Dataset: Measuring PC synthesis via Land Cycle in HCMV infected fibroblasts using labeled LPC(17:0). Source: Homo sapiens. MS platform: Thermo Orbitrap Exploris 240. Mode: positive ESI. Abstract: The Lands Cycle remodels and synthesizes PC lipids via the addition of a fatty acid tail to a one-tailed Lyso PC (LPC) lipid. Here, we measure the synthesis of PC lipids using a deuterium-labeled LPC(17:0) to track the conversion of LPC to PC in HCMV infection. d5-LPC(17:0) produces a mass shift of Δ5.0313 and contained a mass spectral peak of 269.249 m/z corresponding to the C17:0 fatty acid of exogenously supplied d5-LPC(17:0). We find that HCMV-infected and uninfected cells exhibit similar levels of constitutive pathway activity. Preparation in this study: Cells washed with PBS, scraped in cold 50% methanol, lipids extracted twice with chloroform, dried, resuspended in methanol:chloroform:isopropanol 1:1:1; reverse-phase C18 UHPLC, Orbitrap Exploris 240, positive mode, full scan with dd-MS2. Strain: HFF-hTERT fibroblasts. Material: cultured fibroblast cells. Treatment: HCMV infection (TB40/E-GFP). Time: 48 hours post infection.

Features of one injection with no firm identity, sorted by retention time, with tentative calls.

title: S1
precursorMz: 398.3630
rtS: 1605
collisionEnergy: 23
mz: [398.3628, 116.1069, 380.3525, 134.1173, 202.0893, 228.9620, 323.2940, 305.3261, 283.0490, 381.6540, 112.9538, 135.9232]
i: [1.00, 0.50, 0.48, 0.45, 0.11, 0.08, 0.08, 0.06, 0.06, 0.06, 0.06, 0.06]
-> Tentatively the lipid FA 18:1 amide of diisopropanolamine (C24H47NO3, [M+H]+).
Peak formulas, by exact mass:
- 116.1069 = C6H14NO+
- 134.1173 = C6H16NO2+
- 323.2940 = C21H39O2+ (C3H9NO lost)
- 380.3525 = C24H46NO2+ (H2O lost)
- 398.3628 = C24H48NO3+ (precursor)

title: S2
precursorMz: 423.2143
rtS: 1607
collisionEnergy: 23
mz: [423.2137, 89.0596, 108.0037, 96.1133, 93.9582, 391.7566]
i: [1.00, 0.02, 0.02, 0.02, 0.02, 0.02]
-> Tentative composition C24H32NaO5+. This ion alone may not settle the call.

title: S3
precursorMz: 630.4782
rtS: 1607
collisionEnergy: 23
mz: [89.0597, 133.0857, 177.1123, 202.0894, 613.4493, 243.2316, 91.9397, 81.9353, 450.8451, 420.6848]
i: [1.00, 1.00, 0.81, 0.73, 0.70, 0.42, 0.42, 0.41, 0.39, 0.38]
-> Tentatively CCCCCCCCCCCOCCOCCOCCOCCOCCOCCOCCOCCOCCOCCO or a related isomer (C31H64O11, [M+NH4]+). Class: Organooxygen compounds.
Peak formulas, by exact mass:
- 89.0597 = C4H9O2+
- 133.0857 = C6H13O3+
- 177.1123 = C8H17O4+
- 243.2316 = C15H31O2+
Candidates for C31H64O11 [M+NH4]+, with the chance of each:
- CCCCCCCCCCCOCCOCCOCCOCCOCCOCCOCCOCCOCCOCCO (0.38)
- none of these (0.62)

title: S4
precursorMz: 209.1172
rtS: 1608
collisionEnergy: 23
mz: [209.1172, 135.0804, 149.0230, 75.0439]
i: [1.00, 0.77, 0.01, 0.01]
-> C12H17O3+; most likely C12H16O3 as [M+H]+. No structure assigned.
Peak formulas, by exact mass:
- 135.0804 = C9H11O+ (C3H6O2 lost)
- 209.1172 = C12H17O3+ (precursor)

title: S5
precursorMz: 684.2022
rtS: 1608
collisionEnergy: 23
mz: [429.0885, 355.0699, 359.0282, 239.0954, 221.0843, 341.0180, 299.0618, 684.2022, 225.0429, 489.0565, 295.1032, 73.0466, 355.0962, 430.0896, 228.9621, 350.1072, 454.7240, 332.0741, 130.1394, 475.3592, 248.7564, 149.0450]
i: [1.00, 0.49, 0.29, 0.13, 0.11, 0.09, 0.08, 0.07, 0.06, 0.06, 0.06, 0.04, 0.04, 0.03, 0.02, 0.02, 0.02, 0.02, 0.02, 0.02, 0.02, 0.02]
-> Likely siloxane background ion.

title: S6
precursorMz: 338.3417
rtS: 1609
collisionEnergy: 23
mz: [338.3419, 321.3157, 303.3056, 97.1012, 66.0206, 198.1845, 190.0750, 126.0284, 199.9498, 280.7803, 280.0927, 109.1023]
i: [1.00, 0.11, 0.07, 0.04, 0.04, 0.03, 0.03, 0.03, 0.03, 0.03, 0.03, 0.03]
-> The ion is C22H44NO+. Possibly formed in the source.

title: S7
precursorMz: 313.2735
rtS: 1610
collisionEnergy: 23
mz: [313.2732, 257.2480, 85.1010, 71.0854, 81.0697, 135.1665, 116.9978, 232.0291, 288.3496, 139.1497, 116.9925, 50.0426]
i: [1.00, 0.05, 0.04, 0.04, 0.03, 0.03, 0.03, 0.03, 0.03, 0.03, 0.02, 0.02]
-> The ion is C19H37O3+.

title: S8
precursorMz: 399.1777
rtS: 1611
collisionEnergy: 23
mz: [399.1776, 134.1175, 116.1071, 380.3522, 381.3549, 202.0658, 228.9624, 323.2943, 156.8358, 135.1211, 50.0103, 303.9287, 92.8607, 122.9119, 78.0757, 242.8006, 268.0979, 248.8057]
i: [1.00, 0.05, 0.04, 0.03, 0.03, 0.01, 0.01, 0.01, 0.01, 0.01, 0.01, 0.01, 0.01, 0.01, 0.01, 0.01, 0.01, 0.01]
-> Unknown.

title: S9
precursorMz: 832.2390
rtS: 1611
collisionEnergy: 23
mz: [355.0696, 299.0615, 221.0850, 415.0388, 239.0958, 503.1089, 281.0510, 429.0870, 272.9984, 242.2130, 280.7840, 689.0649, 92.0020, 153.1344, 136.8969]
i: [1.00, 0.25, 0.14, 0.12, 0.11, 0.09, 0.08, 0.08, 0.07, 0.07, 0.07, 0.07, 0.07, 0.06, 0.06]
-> Likely siloxane background ion.

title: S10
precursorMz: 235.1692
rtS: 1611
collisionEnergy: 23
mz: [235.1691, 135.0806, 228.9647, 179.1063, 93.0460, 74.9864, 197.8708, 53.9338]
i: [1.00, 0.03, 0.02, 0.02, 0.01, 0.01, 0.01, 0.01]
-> Tentative composition C15H23O2+.

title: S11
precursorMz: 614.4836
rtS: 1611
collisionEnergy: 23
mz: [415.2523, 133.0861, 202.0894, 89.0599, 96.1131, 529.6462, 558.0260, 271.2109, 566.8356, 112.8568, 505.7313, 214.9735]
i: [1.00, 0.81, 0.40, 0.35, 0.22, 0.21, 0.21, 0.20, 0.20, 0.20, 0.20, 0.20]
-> Tentative composition C31H68NO10+.

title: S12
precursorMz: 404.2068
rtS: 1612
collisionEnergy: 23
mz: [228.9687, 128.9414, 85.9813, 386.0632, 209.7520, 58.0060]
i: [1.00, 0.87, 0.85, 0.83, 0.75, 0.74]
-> Tentative composition C22H30NO6+. A better scan would help confirm this. Some main peaks are unassigned, so the spectrum may be mixed.

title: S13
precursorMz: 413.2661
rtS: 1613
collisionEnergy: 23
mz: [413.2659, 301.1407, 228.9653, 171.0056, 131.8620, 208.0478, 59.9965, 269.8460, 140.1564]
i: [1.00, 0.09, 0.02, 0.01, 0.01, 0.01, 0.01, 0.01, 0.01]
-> Tentatively Dioctyl Phthalate, CCCCCCCCOC(=O)c1ccccc1C(=O)OCCCCCCCC or a related isomer (C24H38O4, [M+Na]+). Class: Benzene and substituted derivatives.
Peak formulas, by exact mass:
- 301.1407 = C16H22NaO4+
- 413.2659 = C24H38NaO4+ (precursor)
Candidates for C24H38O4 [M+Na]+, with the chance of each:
- Dioctyl Phthalate, CCCCCCCCOC(=O)c1ccccc1C(=O)OCCCCCCCC (0.52)
- Diisooctyl phthalate, CC(C)CCCCCOC(=O)c1ccccc1C(=O)OCCCCCC(C)C (0.07)
- CCCCCCC(C)OC(=O)c1ccccc1C(=O)OC(C)CCCCCC (0.03)
- Di-n-2-propylpentylphthalate, CCCC(CCC)COC(=O)c1ccccc1C(=O)OCC(CCC)CCC (0.03)
- none of these (0.35)

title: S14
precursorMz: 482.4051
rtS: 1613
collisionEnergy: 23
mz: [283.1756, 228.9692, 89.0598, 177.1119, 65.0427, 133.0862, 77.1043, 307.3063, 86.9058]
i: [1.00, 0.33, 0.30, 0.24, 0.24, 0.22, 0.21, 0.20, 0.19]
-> C25H56NO7+; most likely C25H52O7 as [M+NH4]+. No structure assigned. Class: Organooxygen compounds. A better scan would help confirm this.
Peak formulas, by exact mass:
- 283.1756 = C12H27O7+
Candidates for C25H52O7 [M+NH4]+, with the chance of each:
- CCCCCCCCCCCCCOCCOCCOCCOCCOCCOCCO (0.23)
- CCCCCCCCCCCC(C)OCCOCCOCCOCCOCCOCCO (in silico) (0.05)
- none of these (0.72)

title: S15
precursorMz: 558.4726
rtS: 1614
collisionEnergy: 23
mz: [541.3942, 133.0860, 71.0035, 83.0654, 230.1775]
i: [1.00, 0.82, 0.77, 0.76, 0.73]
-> Tentative composition C32H64NO6+. A better scan would help confirm this. Some main peaks are unassigned, so the spectrum may be mixed.
